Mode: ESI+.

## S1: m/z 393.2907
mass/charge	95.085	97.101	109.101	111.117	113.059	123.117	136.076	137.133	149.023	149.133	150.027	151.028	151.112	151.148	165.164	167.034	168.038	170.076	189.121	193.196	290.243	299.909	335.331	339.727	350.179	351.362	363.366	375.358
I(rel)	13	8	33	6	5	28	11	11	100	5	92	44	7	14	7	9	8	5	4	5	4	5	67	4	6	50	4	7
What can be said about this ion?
Low-mass fragments fit 165.164 C12H21+, 151.148 C11H19+, 151.112 C10H15O+, 137.133 C10H17+, 136.076 C8H10NO+, 123.117 C9H15+, 111.117 C8H15+, 109.101 C8H13+, 97.101 C7H13+, 95.085 C7H11+. tR 31.8 min.

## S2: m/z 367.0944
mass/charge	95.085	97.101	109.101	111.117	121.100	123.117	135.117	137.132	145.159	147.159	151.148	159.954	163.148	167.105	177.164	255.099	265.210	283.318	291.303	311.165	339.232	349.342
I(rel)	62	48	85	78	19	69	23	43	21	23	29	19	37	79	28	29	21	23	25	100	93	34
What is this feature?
Low-mass fragments fit 163.148 C12H19+, 151.148 C11H19+, 145.159 C9H21O+, 137.132 C10H17+, 135.117 C10H15+, 123.117 C9H15+, 111.117 C8H15+, 109.101 C8H13+, 97.101 C7H13+, 95.085 C7H11+. tR 32.4 min.

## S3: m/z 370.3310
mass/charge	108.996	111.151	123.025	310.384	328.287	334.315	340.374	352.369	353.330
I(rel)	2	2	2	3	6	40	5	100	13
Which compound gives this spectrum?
Best ion formula, uncertain: C22H44NO3+. Some main peaks are unassigned, so the spectrum may be mixed. tR 32.7 min.

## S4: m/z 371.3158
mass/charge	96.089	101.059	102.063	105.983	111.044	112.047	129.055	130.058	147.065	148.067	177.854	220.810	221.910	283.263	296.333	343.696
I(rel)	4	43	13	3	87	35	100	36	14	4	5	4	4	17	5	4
assignment	-	C5H9O2+	-	-	C6H7O2+	-	C6H9O3+	-	C6H11O4+	-	-	-	-	C18H35O2+ loss of C4H8O2	-	-
Identity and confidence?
[M+H]+ of C22H42O4; best candidate, uncertain: Di(2-ethylhexyl) adipate, CCCCC(CC)COC(=O)CCCCC(=O)OCC(CC)CCCC. tR 32.8 min.
Ranked candidates for C22H42O4 [M+H]+: 61% Di(2-ethylhexyl) adipate, CCCCC(CC)COC(=O)CCCCC(=O)OCC(CC)CCCC; 8% Dioctyl adipate, CCCCCCCCOC(=O)CCCCC(=O)OCCCCCCCC; 31% not listed

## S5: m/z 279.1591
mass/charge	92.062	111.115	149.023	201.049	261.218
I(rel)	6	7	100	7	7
assignment	-	-	C8H5O3+	-	-
What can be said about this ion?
Likely formula C16H22O4 ([M+H]+, ion C16H23O4+). tR 32.9 min.
Ranked candidates for C16H22O4 [M+H]+: 30% Diisobutyl phthalate, CC(C)COC(=O)c1ccccc1C(=O)OCC(C)C; 7% Octyl hydrogen phthalate, CCCCCCCCOC(=O)c1ccccc1C(=O)O; 6% Dibutyl phthalate, CCCCOC(=O)c1ccccc1C(=O)OCCCC; 57% not listed

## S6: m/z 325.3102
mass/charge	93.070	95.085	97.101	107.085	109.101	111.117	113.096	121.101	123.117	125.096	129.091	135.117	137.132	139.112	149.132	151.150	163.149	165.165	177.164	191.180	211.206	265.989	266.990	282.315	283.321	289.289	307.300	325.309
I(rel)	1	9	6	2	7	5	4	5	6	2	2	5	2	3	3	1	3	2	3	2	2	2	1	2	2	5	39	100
assignment	-	C7H11+	C7H13+	C8H11+	C8H13+	C8H15+	C7H13O+	C9H13+	C9H15+	C8H13O+	-	C10H15+	C10H17+	C9H15O+	C11H17+	-	C12H19+	-	C13H21+	-	C14H27O+	-	-	-	-	C21H37+ loss of 2 H2O	C21H39O+ loss of H2O	precursor
Identity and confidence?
Likely formula C21H40O2 ([M+H]+, ion C21H41O2+). Likely class: Fatty Acyls. tR 33.0 min.

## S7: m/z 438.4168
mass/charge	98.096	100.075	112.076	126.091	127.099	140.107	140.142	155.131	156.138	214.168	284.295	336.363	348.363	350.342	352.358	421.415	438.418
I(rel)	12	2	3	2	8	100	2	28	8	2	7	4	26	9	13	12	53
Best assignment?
Low-mass fragments fit 140.107 C8H14NO+, 98.096 C6H12N+. tR 33.0 min.

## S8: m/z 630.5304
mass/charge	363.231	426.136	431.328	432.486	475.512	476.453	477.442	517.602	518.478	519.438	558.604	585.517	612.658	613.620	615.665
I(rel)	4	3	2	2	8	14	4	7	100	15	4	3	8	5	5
assignment	-	-	-	-	-	-	-	-	C30H64NO5+	C33H59O4+	-	-	-	-	-
Best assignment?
Best ion formula, uncertain: C36H72NO7+. tR 33.1 min.

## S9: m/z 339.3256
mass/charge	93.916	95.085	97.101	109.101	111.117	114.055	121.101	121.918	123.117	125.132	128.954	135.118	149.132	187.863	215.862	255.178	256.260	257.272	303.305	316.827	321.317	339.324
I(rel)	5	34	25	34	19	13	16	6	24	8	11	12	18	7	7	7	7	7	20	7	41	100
assignment	-	C7H11+	C7H13+	C8H13+	C8H15+	-	C9H13+	-	C9H15+	C9H17+	-	C10H15+	C11H17+	-	-	-	-	-	C22H39+ loss of 2 H2O	-	-	precursor
What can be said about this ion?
The ion is C22H43O2+. tR 33.1 min.

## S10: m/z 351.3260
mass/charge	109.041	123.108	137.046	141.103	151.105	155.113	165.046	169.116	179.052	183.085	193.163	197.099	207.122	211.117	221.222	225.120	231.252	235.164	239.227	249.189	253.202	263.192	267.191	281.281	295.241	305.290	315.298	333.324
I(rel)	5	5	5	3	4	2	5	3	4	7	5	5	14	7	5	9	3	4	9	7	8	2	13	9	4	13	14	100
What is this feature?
The ion is C23H43O2+. A better scan would help confirm this. Some main peaks are unassigned, so the spectrum may be mixed. tR 33.2 min.

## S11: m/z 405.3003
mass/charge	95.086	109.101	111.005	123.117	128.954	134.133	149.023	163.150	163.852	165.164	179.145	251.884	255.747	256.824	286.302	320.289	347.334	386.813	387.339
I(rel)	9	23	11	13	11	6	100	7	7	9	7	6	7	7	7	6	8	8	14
assignment	C7H11+	C8H13+	-	C9H15+	-	-	C8H5O3+	-	-	C12H21+	-	-	-	-	-	-	-	-	-
What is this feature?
Best ion formula, uncertain: C25H41O4+. tR 33.5 min.

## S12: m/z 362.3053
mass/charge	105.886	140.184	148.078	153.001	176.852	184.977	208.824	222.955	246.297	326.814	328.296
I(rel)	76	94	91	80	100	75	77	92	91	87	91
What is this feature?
Best ion formula, uncertain: C23H40NO2+. tR 33.6 min.

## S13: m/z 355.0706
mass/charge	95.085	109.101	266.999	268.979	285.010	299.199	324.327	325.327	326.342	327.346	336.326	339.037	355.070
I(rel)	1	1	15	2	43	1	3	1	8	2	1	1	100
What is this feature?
Likely siloxane background ion. tR 33.7 min.

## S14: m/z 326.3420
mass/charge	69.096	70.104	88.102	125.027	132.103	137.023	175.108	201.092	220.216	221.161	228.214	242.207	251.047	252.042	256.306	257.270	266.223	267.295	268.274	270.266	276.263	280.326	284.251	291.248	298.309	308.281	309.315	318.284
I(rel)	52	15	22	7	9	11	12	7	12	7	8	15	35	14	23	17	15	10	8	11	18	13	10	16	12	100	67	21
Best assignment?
Best ion formula, uncertain: C21H44NO+. Some main peaks are unassigned, so the spectrum may be mixed. tR 34.0 min.

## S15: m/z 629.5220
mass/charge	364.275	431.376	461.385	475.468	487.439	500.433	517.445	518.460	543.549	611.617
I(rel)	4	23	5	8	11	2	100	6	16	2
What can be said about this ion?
Likely inorganic or metal-containing ion. A better scan would help confirm this. tR 34.1 min.

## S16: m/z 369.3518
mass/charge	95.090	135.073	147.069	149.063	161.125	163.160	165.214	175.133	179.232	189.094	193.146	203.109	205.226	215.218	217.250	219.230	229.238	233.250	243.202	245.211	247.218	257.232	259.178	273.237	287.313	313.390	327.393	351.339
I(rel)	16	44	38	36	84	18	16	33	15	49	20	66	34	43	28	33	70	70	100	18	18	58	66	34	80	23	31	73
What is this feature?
The ion is C27H45+. A better scan would help confirm this. Some main peaks are unassigned, so the spectrum may be mixed. tR 34.4 min.

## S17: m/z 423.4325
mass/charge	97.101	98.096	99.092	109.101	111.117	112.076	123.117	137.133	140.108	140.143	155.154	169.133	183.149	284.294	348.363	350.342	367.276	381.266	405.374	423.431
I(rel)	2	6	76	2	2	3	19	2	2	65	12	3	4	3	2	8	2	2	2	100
assignment	-	C6H12N+	C5H11N2+	-	-	C6H10NO+	C9H15+	-	-	C9H18N+	C9H19N2+	C9H17N2O+	C10H19N2O+	-	-	C23H44NO+ loss of C4H11N	-	-	-	precursor
Annotation?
[M+H]+ of C27H54N2O; a weak lead is N-(2,2,6,6-tetramethylpiperidin-4-yl)octadecanamide, CCCCCCCCCCCCCCCCCC(=O)NC1CC(C)(C)NC(C)(C)C1 or something close to it. tR 34.6 min.
Ranked candidates for C27H54N2O [M+H]+: 65% N-(2,2,6,6-tetramethylpiperidin-4-yl)octadecanamide, CCCCCCCCCCCCCCCCCC(=O)NC1CC(C)(C)NC(C)(C)C1; 35% not listed

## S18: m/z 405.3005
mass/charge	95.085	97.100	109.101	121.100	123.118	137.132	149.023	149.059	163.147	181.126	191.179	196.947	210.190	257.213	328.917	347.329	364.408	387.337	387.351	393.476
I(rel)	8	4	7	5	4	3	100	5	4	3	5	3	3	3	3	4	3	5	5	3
assignment	C7H11+	-	C8H13+	-	C9H15+	-	C8H5O3+	C9H9O2+	-	-	C14H23+	-	-	-	-	-	-	-	-	-
Annotation?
Best ion formula, uncertain: C25H41O4+. A better scan would help confirm this. tR 34.6 min.

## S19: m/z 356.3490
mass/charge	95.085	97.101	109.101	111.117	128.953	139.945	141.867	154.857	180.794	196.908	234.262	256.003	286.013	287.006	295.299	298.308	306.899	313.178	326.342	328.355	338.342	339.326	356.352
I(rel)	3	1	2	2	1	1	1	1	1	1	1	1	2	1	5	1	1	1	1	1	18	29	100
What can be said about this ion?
Low-mass fragments fit 111.117 C8H15+, 109.101 C8H13+, 95.085 C7H11+. tR 34.9 min.

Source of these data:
Sample origin: Homo sapiens
Mass spectrometer: LTQ Orbitrap Velos
Method: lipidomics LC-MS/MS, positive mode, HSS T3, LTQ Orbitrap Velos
Time: 0 h
Treatment: icMERS-CoV infection
Material: primary lung fibroblasts
Title: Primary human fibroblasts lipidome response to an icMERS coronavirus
